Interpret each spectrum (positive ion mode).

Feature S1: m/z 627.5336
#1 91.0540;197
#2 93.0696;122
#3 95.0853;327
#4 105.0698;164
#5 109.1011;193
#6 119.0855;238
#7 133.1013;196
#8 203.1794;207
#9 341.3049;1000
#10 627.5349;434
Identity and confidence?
Best ion formula, uncertain: C41H71O4+. It comes off at 1026 s.

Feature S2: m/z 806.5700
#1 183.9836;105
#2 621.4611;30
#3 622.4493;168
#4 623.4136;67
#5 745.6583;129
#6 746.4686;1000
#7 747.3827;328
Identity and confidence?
Best ion formula, uncertain: C46H81NO8P+. A better scan would help confirm this. Much of the strong signal is not assigned to this ion. It comes off at 1114 s.

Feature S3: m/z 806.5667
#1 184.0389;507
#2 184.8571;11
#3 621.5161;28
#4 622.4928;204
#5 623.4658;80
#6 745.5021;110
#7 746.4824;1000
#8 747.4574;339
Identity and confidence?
Best ion formula, uncertain: C46H81NO8P+. It comes off at 1051 s.

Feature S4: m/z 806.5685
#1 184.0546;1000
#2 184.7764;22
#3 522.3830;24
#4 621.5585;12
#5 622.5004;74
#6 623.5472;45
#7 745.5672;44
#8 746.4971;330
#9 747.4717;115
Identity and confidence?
Best ion formula, uncertain: C46H81NO8P+. A better scan would help confirm this. Much of the strong signal is not assigned to this ion. It comes off at 1071 s.

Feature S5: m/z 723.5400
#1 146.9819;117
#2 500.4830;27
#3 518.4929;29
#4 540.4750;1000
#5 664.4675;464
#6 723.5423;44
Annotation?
Tentatively the lipid SM 34:2;O2 (C39H77N2O6P, [M+Na]+). It comes off at 994 s.

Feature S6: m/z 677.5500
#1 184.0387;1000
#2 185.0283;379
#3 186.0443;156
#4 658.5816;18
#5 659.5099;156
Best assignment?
Likely inorganic or metal-containing ion. A better scan would help confirm this. It comes off at 955 s.

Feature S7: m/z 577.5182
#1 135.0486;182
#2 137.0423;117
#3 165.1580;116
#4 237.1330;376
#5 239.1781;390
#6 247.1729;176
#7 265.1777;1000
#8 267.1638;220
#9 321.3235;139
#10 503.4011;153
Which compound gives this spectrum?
Composition C37H69O4+; not identified further. A better scan would help confirm this. It comes off at 1009 s.

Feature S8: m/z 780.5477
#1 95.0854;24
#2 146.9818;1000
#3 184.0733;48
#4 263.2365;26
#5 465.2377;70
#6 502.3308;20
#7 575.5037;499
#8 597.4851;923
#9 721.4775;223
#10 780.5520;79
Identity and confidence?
Likely formula C42H80NO8P ([M+Na]+, ion C42H80NNaO8P+). Likely class: Glycerophospholipids. It comes off at 1141 s.

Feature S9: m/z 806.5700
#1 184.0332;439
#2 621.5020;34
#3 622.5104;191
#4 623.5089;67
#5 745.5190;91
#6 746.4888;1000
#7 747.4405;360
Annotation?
Best ion formula, uncertain: C46H81NO8P+. A better scan would help confirm this. It comes off at 1061 s.

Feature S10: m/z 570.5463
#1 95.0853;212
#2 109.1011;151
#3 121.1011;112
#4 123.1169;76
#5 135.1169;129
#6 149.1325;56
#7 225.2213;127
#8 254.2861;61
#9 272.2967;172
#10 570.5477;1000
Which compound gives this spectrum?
Fragments with one fitting formula: 149.1325 C11H17+, 135.1169 C10H15+, 123.1169 C9H15+, 121.1011 C9H13+, 109.1011 C8H13+, 95.0853 C7H11+. It comes off at 962 s.

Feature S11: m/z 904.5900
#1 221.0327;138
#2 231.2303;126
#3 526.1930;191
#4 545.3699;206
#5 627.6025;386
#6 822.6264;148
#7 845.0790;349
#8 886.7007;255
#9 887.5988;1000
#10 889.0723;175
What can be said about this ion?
Best ion formula, uncertain: C47H87NO13P+. Much of the strong signal is not assigned to this ion. It comes off at 1019 s.

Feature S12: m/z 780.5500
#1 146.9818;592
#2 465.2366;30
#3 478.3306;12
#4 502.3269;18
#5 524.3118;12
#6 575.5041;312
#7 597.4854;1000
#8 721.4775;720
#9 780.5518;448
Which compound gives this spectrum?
Likely formula C42H80NO8P ([M+Na]+, ion C42H80NNaO8P+). Likely class: Glycerophospholipids. It comes off at 1132 s.

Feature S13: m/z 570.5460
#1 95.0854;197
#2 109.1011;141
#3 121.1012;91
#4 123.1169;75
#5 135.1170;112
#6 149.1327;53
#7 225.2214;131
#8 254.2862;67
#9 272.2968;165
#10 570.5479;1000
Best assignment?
Fragments with one fitting formula: 149.1327 C11H17+, 135.1170 C10H15+, 123.1169 C9H15+, 121.1012 C9H13+, 109.1011 C8H13+, 95.0854 C7H11+. It comes off at 952 s.

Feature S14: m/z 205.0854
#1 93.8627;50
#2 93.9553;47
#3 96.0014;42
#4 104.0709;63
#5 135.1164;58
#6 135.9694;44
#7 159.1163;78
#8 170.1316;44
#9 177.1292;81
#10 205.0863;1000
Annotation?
Best ion formula, uncertain: C12H13O3+. A better scan would help confirm this. It comes off at 938 s.

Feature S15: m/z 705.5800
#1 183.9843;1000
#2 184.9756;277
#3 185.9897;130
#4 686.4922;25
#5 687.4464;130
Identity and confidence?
Best ion formula, uncertain: C40H82O7P+. A better scan would help confirm this. Much of the strong signal is not assigned to this ion. It comes off at 1091 s.

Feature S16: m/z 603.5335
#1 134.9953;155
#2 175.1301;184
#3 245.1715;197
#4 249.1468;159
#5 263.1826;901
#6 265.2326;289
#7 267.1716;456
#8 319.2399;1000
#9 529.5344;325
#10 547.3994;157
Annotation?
Best ion formula, uncertain: C39H71O4+. Much of the strong signal is not assigned to this ion. It comes off at 1029 s.

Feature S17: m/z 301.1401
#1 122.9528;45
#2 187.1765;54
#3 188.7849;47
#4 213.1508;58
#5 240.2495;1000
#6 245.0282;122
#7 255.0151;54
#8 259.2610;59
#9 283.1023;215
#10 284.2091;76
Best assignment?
Best ion formula, uncertain: C16H22NaO4+. A better scan would help confirm this. It comes off at 948 s.

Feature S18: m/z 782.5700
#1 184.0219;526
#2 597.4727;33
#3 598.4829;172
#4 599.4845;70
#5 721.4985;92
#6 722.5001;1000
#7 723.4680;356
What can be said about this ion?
Best ion formula, uncertain: C44H81NO8P+. A better scan would help confirm this. Much of the strong signal is not assigned to this ion. It comes off at 1149 s.

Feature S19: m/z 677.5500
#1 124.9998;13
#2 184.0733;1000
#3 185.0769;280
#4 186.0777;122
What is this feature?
Likely inorganic or metal-containing ion. A better scan would help confirm this. It comes off at 954 s.

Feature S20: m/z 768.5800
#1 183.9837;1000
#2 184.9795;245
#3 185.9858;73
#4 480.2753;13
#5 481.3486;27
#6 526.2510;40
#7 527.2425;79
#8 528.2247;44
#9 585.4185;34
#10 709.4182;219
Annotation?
Best ion formula, uncertain: C44H81NO7P+. The selected precursor is its M+2 isotope peak. It comes off at 1175 s.

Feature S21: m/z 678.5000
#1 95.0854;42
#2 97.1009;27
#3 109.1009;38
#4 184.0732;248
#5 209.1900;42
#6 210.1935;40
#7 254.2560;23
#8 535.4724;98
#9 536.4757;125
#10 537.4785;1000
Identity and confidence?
Best ion formula, uncertain: C44H69ClNO2+. A better scan would help confirm this. It comes off at 1082 s.

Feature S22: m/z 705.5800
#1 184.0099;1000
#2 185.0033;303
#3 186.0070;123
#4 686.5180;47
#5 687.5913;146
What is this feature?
Best ion formula, uncertain: C40H82O7P+. A better scan would help confirm this. Much of the strong signal is not assigned to this ion. It comes off at 1099 s.

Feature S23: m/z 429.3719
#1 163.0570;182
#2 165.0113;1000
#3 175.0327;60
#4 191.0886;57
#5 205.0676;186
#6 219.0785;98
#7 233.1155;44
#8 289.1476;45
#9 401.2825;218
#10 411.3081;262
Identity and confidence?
Composition C29H49O2+; not identified further. A better scan would help confirm this. Much of the strong signal is not assigned to this ion. It comes off at 941 s.

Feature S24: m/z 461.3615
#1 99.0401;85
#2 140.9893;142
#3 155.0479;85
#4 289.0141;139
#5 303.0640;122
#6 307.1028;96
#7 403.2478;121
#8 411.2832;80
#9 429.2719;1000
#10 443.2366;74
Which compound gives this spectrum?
Best ion formula, uncertain: C29H49O4+. A better scan would help confirm this. Much of the strong signal is not assigned to this ion. It comes off at 965 s.

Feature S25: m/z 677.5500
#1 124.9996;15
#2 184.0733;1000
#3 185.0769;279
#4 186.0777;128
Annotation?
Likely inorganic or metal-containing ion. A better scan would help confirm this. It comes off at 964 s.

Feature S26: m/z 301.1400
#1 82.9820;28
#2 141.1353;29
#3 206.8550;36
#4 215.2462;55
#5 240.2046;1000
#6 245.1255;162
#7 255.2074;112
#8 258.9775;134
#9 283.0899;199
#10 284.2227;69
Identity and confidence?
Composition C16H22NaO4+; not identified further. Another ion of the same compound would help confirm this. It comes off at 992 s.

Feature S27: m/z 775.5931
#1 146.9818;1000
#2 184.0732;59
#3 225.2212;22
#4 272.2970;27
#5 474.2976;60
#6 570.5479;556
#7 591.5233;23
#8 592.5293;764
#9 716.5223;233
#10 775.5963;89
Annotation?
Best ion formula, uncertain: C42H84N2O8P+. A better scan would help confirm this. It comes off at 1164 s.

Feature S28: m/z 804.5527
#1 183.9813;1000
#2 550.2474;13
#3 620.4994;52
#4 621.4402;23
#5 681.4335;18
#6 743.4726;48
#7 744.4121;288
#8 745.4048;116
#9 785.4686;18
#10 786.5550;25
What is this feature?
Composition C46H79NO8P+; not identified further. A better scan would help confirm this. Much of the strong signal is not assigned to this ion. It comes off at 987 s.

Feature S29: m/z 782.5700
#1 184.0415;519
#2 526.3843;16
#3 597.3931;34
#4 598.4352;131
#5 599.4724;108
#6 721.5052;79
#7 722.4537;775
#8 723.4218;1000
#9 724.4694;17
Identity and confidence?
Best ion formula, uncertain: C44H81NO8P+. A better scan would help confirm this. Much of the strong signal is not assigned to this ion. It comes off at 1139 s.

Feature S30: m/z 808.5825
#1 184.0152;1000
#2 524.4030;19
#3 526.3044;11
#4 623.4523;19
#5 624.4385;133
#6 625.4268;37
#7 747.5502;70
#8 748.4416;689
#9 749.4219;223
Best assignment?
Tentatively the lipid PC 38:5 (C46H82NO8P, [M+H]+). A better scan would help confirm this. It comes off at 1157 s.

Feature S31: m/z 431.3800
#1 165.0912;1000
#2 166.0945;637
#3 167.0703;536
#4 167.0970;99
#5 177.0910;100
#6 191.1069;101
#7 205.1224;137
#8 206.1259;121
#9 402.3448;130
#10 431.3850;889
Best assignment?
Fragments with one fitting formula: 165.0912 C10H13O2+. It comes off at 943 s.

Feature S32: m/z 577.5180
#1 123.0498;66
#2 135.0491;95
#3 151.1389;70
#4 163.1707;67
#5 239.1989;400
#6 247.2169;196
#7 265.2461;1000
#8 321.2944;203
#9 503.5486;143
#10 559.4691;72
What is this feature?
Composition C37H69O4+; not identified further. A better scan would help confirm this. Much of the strong signal is not assigned to this ion. It comes off at 999 s.

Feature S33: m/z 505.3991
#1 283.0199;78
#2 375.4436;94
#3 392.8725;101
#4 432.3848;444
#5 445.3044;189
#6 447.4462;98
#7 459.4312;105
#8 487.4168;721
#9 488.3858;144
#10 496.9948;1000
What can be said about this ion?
Best ion formula, uncertain: C30H53N2O4+. A better scan would help confirm this. Much of the strong signal is not assigned to this ion. It comes off at 943 s.

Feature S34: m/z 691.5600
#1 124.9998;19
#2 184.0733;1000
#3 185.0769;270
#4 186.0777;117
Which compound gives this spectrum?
Likely inorganic or metal-containing ion. A better scan would help confirm this. It comes off at 1027 s.

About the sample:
Source: Homo sapiens
Acquired on: LTQ Velos ETD
Material: blood plasma
Method: LC-MS/MS lipidomics, positive mode
Clinical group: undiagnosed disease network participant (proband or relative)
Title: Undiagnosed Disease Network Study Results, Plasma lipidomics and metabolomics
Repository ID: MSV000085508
